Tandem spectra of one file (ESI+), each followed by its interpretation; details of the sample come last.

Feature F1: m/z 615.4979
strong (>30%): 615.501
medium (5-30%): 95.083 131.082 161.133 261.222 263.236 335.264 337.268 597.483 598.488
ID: Ion formula C39H67O5+; adduct and structure open. RT 12.5 min.

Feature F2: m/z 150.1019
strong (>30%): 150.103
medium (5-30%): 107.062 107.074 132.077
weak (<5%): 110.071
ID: Ion C8H12N3+, likely [M+H]+ of C8H11N3; structure open. RT 12.7 min.
Fragment ions: 107.062 C6H7N2+ (C2H5N lost); 110.071 C5H8N3+ (C3H4 lost); 150.103 precursor
Possible structures for C8H11N3 [M+H]+ (probability): 4-methyl-N-(methyldiazenyl)aniline, CN=NNc1ccc(C)cc1: 40%; 2,3,4,5-tetrahydro-1H-pyrido[3,4-b][1,4]diazepine, c1cc2c(cn1)NCCCN2: 4%; other: 56%

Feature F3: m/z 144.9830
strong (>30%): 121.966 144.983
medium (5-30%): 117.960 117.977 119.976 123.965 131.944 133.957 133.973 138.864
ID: Reads as inorganic or metal-containing ion. RT 12.8 min.

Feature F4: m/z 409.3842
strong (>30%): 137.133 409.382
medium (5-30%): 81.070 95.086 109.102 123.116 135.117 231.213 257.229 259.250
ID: Tentative composition C30H49+. RT 13.0 min.
Fragment ions: 81.070 C6H9+; 95.086 C7H11+; 109.102 C8H13+; 123.116 C9H15+; 135.117 C10H15+; 137.133 C10H17+; 409.382 precursor

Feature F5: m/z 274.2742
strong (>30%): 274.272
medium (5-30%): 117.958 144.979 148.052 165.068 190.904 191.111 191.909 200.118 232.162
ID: Tentative composition C16H36NO2+. A better scan would help confirm this. RT 13.1 min.

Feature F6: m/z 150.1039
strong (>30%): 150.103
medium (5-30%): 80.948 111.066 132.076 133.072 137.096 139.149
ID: Tentative composition C8H12N3+. A better scan would help confirm this. RT 13.1 min.

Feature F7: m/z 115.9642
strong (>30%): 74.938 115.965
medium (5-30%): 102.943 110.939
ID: Reads as inorganic or metal-containing ion. A better scan would help confirm this. RT 13.2 min.

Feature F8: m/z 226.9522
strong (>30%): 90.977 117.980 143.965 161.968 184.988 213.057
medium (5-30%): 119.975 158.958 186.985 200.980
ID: Reads as inorganic or metal-containing ion. A better scan would help confirm this. RT 13.3 min.

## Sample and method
Organism or sample type: Citrus sinensis
MS platform: maXis 4G
Preparation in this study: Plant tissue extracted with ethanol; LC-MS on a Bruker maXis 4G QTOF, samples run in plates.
Strain: Hamlin
Material: Leaf
Hlb disease rating: 1
Genotype: rootstock: Swingle
Title: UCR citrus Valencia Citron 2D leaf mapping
